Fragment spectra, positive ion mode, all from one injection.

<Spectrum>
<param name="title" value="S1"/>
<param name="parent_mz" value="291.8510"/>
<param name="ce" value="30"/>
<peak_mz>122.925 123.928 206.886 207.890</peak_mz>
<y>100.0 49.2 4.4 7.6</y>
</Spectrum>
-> Reads as inorganic or metal-containing ion. Estimated probability 0.80. Retention time: 6.9 min.

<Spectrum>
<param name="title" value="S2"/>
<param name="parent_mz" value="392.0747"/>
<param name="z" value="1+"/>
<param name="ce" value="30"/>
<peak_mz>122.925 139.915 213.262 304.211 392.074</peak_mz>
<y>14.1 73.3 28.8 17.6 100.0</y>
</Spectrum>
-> The ion is C16H19KNO8+. This ion alone may not settle the call. Much of the strong signal is not assigned to this ion. Retention time: 6.9 min.

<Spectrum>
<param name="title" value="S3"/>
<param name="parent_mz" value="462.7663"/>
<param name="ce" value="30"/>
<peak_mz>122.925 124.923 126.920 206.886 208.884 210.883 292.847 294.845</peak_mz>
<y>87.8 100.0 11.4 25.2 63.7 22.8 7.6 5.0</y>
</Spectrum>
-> Reads as inorganic or metal-containing ion. Estimated probability 0.80. Retention time: 6.9 min.

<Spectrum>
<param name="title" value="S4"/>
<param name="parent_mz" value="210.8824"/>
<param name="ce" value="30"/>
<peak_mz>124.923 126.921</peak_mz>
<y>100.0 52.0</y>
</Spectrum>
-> Reads as inorganic or metal-containing ion. A better scan would help confirm this. Estimated probability 0.78. Retention time: 6.9 min.

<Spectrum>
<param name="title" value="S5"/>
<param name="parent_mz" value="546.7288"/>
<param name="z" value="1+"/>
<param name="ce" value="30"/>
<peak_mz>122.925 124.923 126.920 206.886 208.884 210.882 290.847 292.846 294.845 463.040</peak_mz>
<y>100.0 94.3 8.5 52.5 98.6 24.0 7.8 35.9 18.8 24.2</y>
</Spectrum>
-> Reads as inorganic or metal-containing ion. Estimated probability 0.80. Retention time: 7.0 min.

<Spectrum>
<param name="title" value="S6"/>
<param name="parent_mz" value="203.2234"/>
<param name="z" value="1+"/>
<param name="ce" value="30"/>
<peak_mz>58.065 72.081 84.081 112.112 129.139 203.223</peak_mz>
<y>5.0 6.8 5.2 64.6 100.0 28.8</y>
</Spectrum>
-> C10H27N4+; most likely C10H26N4 as [M+H]+. No structure assigned. Likely class: Organonitrogen compounds. Estimated probability 1.00. Retention time: 7.0 min.
Structure candidates for C10H26N4 [M+H]+, most likely first: Spermine, NCCCNCCCCNCCCN 0.30; not listed 0.70
Annotated peaks: 58.065 C3H8N+; 72.081 C4H10N+; 84.081 C5H10N+; 129.139 C7H17N2+; 203.223 precursor

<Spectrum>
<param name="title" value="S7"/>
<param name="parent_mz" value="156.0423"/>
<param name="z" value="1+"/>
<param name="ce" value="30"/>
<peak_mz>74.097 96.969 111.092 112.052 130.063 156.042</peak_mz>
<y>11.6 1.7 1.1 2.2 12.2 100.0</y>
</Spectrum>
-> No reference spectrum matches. Formula: undetermined. Mass differences fit CO2 to 112.052, C3H9N to 96.969. Retention time: 7.0 min.

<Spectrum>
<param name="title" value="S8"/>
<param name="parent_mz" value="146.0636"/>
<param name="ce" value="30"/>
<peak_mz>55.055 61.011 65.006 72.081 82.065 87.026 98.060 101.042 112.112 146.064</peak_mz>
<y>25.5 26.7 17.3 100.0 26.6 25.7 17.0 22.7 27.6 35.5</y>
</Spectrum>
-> Tentatively 5-methylsulfinylpentyl nitrile, C[S+]([O-])CCCCC#N or a related isomer (C6H11NOS, [M+H]+). Likely class: Sulfoxides. Estimated probability 0.51. The spectrum may be mixed. Retention time: 7.0 min.
Structure candidates for C6H11NOS [M+H]+, most likely first: 5-methylsulfinylpentyl nitrile, C[S+]([O-])CCCCC#N 0.38; not listed 0.62
Annotated peaks: 55.055 C4H7+; 61.011 C2H5S+; 65.006 CH5OS+; 72.081 C4H10N+; 82.065 C5H8N+; 87.026 C4H7S+; 98.060 C5H8NO+; 101.042 C5H9S+; 146.064 precursor

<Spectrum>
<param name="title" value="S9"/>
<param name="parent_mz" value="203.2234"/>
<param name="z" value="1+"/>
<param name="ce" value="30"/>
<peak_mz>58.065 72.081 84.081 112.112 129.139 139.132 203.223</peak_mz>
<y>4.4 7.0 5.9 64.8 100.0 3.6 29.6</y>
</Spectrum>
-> C10H27N4+; most likely C10H26N4 as [M+H]+. No structure assigned. Likely class: Organonitrogen compounds. Estimated probability 0.99. Retention time: 7.0 min.
Structure candidates for C10H26N4 [M+H]+, most likely first: Spermine, NCCCNCCCCNCCCN 0.30; not listed 0.70
Annotated peaks: 58.065 C3H8N+; 72.081 C4H10N+; 84.081 C5H10N+; 129.139 C7H17N2+; 203.223 precursor

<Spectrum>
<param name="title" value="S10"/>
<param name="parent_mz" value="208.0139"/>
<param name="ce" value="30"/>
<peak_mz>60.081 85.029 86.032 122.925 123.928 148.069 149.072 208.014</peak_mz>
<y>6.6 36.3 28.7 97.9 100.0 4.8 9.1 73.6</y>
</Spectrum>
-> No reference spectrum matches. Formula: undetermined. The spectrum may be mixed. Retention time: 7.0 min.

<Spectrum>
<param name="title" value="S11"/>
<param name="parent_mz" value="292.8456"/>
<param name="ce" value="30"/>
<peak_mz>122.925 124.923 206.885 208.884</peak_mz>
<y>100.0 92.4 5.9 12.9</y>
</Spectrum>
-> Reads as inorganic or metal-containing ion. Estimated probability 0.80. Retention time: 7.0 min.

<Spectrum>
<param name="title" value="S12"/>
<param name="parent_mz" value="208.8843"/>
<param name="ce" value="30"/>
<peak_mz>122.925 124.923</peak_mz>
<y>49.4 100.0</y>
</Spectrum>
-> Reads as inorganic or metal-containing ion. Estimated probability 0.80. Retention time: 7.0 min.

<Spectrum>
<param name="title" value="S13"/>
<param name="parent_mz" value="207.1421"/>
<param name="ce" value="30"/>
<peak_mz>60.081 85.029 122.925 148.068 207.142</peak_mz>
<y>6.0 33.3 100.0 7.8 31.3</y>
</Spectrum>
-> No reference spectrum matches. Formula: undetermined. The spectrum may be mixed. Retention time: 7.1 min.

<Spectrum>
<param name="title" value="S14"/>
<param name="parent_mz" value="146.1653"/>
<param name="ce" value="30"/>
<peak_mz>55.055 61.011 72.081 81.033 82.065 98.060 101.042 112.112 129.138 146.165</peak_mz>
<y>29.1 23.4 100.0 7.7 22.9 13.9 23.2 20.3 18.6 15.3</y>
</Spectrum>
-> Likely spermidine, NCCCCNCCCN or a close isomer (C7H19N3, [M+H]+). Likely class: Organonitrogen compounds. Estimated probability 0.90. The spectrum may be mixed. Retention time: 7.1 min.
Structure candidates for C7H19N3 [M+H]+, most likely first: spermidine, NCCCCNCCCN 0.45; not listed 0.55
Annotated peaks: 55.055 C4H7+; 72.081 C4H10N+; 129.138 C7H17N2+; 146.165 precursor

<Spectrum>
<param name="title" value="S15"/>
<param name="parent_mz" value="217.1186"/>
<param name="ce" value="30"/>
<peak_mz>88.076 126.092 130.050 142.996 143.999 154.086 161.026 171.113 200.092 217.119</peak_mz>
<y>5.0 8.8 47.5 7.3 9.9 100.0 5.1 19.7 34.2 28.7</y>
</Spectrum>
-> Tentatively butyrylglutamine, CCCC(=O)NC(CCC(N)=O)C(=O)O or a related isomer (C9H16N2O4, [M+H]+). Likely class: Carboxylic acids and derivatives. Estimated probability 0.54. Retention time: 7.1 min.
Structure candidates for C9H16N2O4 [M+H]+, most likely first: CC(=O)C(C)NC(CCC(N)=O)C(=O)O (in silico) 0.08; 5-amino-5-oxo-2-(1-oxobutan-2-ylamino)pentanoic acid, CCC(C=O)NC(CCC(N)=O)C(=O)O 0.07; 5-amino-2-morpholin-4-yl-5-oxopentanoic acid, NC(=O)CCC(C(=O)O)N1CCOCC1 0.04; butyrylglutamine, CCCC(=O)NC(CCC(N)=O)C(=O)O 0.04; not listed 0.77
Annotated peaks: 88.076 C4H10NO+; 126.092 C7H12NO+; 130.050 C5H8NO3+; 154.086 C8H12NO2+; 171.113 C8H15N2O2+; 200.092 C9H14NO4+; 217.119 precursor

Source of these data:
Species: Arabidopsis thaliana
Mass spectrometer: Thermo Q Exactive HF hybrid Orbitrap
Sample: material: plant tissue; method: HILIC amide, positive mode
Study: Arabidopsis Nit1 knockout metabolomics
